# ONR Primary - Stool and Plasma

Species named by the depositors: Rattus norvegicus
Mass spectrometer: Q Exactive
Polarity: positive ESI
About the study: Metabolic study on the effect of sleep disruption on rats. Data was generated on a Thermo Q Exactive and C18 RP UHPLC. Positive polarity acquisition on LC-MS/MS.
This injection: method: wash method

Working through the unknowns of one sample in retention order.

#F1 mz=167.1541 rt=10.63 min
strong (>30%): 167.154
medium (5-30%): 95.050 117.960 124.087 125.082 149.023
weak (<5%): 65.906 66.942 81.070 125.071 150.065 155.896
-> Small ions: 81.070 C6H9+. Formula: undetermined. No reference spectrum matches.

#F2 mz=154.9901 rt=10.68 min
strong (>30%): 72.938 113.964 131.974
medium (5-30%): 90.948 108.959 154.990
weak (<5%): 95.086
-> Likely inorganic or metal-containing ion. Estimated probability 0.80.

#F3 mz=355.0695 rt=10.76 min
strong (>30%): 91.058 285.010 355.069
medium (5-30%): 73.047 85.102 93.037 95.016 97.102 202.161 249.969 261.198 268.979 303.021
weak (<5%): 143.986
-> Likely siloxane background ion. Estimated probability 0.95.

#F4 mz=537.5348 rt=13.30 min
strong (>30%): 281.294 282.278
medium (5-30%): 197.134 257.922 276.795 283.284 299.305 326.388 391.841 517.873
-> The ion is C34H69N2O2+. A better scan would help confirm this.

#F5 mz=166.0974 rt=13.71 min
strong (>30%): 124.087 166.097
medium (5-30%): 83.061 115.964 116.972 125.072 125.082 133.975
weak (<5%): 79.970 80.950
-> Likely formula C8H11N3O ([M+H]+, ion C8H12N3O+). A better scan would help confirm this. Estimated probability 0.88.
Annotated peaks: 83.061 C4H7N2+; 124.087 C6H10N3+; 125.072 C6H9N2O+; 166.097 precursor

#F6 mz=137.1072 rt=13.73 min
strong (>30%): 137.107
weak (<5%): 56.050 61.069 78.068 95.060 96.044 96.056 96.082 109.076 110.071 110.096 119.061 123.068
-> The ion is C8H13N2+.

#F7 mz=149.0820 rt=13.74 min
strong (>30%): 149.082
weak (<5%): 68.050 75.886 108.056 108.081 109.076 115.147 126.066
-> The ion is C7H9N4+. Estimated probability 1.00.
Annotated peaks: 68.050 C4H6N+; 108.056 C5H6N3+; 109.076 C6H9N2+; 149.082 precursor

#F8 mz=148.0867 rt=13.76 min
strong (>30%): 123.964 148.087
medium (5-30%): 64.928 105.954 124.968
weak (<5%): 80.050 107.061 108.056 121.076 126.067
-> Likely formula C8H9N3 ([M+H]+, ion C8H10N3+).

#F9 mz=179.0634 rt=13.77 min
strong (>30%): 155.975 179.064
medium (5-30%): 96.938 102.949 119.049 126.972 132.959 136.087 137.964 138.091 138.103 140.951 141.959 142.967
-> Formula: undetermined. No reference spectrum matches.

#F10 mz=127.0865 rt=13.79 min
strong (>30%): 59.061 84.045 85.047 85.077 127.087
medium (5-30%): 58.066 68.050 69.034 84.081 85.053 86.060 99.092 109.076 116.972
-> Likely formula C6H10N2O ([M+H]+, ion C6H11N2O+). Estimated probability 0.88.
Annotated peaks: 58.066 C3H8N+; 59.061 C2H7N2+; 68.050 C4H6N+; 69.034 C4H5O+; 84.045 C4H6NO+; 84.081 C5H10N+; 85.077 C4H9N2+; 86.060 C4H8NO+; 99.092 C5H11N2+; 109.076 C6H9N2+; 127.087 precursor
Candidates for C6H10N2O [M+H]+, with the chance of each: 2,4-dimethyl-4,5-dihydro-1H-pyrimidin-6-one, CC1=NC(C)CC(=O)N1 (0.27); 2-methyl-1,4,5,6-tetrahydro-1,3-diazepin-7-one, CC1=NCCCC(=O)N1 (0.06); not listed (0.67)

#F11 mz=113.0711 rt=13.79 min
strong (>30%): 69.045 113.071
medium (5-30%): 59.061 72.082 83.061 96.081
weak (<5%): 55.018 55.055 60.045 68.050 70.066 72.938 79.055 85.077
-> [M+H]+ of C5H8N2O; a weak lead is OCCn1ccnc1 or something close to it. Class: Azoles. Estimated probability 0.51.
Annotated peaks: 55.018 C3H3O+; 55.055 C4H7+; 59.061 C2H7N2+; 60.045 C2H6NO+; 68.050 C4H6N+; 69.045 C3H5N2+; 70.066 C4H8N+; 83.061 C4H7N2+; 85.077 C4H9N2+; 113.071 precursor
Candidates for C5H8N2O [M+H]+, with the chance of each: OCCn1ccnc1 (0.34); not listed (0.66)

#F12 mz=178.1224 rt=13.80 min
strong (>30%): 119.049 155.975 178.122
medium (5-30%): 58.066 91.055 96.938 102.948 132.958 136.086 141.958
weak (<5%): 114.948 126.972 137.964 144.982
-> Likely formula C11H16NO ([M]+, ion C11H16NO+).

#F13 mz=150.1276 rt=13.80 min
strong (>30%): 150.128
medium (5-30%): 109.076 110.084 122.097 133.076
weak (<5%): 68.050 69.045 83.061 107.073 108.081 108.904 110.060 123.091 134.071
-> The ion is C10H16N+.

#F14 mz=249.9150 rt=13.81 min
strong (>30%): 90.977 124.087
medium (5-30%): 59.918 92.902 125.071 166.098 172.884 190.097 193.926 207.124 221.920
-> Likely inorganic or metal-containing ion. A better scan would help confirm this. Estimated probability 0.78.

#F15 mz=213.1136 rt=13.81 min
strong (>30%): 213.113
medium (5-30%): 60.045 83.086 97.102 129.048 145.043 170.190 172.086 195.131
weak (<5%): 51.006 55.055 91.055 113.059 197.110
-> Best ion formula, uncertain: C12H13N4+. This ion alone may not settle the call.

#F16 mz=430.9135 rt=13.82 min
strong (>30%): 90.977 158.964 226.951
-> Probably not a sample metabolite as such: salt cluster ion, C6H6O12Na7+. Estimated probability 0.84.

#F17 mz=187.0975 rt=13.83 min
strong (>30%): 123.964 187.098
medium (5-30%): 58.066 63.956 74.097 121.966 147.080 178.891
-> Best ion formula, uncertain: C10H11N4+. May be an in-source fragment.

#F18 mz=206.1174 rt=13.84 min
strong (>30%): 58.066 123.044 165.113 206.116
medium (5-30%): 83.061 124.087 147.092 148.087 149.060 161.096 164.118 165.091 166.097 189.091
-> Neutral losses: NH3 to 189.091, CH3NO to 161.096. Small ions: 166.097 C8H12N3O+, 164.118 C9H14N3+, 148.087 C8H10N3+, 147.092 C9H11N2+, 123.044 C7H7O2+, 83.061 C4H7N2+, 58.066 C3H8N+. Formula: undetermined. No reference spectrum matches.

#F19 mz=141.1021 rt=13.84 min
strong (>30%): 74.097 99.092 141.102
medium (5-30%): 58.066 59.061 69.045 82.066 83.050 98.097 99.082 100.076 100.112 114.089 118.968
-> Likely formula C7H12N2O ([M+H]+, ion C7H13N2O+). Estimated probability 0.88.
Annotated peaks: 58.066 C3H8N+; 59.061 C2H7N2+; 69.045 C3H5N2+; 74.097 C4H12N+; 82.066 C5H8N+; 83.050 C5H7O+; 98.097 C6H12N+; 99.082 C6H11O+; 99.092 C5H11N2+; 100.076 C5H10NO+; 141.102 precursor

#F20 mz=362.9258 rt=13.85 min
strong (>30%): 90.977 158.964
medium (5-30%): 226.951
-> Probably not a sample metabolite as such: salt cluster ion, C5H5O10Na6+. Estimated probability 0.94.

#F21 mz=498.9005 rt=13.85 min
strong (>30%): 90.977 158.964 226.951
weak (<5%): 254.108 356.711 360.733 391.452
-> Probably not a sample metabolite as such: salt cluster ion, C7H3O10F6Na6+. Estimated probability 0.96.

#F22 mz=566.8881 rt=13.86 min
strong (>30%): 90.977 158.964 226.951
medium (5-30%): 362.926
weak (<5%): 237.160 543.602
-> Likely inorganic or metal-containing ion. Estimated probability 0.80.

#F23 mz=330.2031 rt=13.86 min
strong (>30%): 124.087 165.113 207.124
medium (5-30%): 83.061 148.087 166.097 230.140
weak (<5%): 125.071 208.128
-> Small ions: 166.097 C8H12N3O+, 124.087 C6H10N3+, 83.061 C4H7N2+. Formula: undetermined. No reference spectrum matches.

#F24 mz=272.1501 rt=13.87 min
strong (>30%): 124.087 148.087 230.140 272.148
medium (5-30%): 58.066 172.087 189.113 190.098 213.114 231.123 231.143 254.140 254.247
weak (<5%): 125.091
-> Neutral losses: H2O to 254.140, C2H2O to 230.140. Formula candidates: C14H18N5O+ (70% of fragment height). Top candidate: [M+H]+ of C14H17N5O. Under C14H18N5O+: main product ions: 254.140 C14H16N5+, 230.140 C12H16N5+, 213.114 C12H13N4+, 190.098 C10H12N3O+, 189.113 C10H13N4+, 172.087 C10H10N3+, 148.087 C8H10N3+, 124.087 C6H10N3+, 58.066 C3H8N+. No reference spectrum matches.

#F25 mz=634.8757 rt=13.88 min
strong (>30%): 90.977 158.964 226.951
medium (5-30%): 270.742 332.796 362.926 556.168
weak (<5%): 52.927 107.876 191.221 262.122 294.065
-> Likely inorganic or metal-containing ion. Estimated probability 0.80.

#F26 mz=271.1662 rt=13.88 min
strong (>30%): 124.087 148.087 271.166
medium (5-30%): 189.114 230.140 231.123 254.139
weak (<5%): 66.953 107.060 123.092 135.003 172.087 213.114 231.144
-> Best ion formula, uncertain: C14H19N6+. Estimated probability 0.58.
Annotated peaks: 107.060 C6H7N2+; 123.092 C7H11N2+; 124.087 C6H10N3+; 148.087 C8H10N3+; 172.087 C10H10N3+; 189.114 C10H13N4+; 213.114 C12H13N4+; 230.140 C12H16N5+; 271.166 precursor

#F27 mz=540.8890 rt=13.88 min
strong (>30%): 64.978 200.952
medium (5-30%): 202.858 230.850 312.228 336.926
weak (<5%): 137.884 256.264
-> Likely inorganic or metal-containing ion. Estimated probability 0.80.

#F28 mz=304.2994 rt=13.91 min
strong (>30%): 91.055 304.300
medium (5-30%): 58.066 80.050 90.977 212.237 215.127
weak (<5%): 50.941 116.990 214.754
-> Likely Benzododecinium, CCCCCCCCCCCC[N+](C)(C)Cc1ccccc1 or a close isomer (C21H38N, [M]+). A better scan would help confirm this. Estimated probability 0.80.
Annotated peaks: 58.066 C3H8N+; 80.050 C5H6N+; 91.055 C7H7+; 304.300 precursor
Candidates for C21H38N [M]+, with the chance of each: Benzododecinium, CCCCCCCCCCCC[N+](C)(C)Cc1ccccc1 (0.80); not listed (0.20)

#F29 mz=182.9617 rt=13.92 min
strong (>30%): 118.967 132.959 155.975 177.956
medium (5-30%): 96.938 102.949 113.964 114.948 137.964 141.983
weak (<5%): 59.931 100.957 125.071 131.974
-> Likely inorganic or metal-containing ion. Estimated probability 0.80.
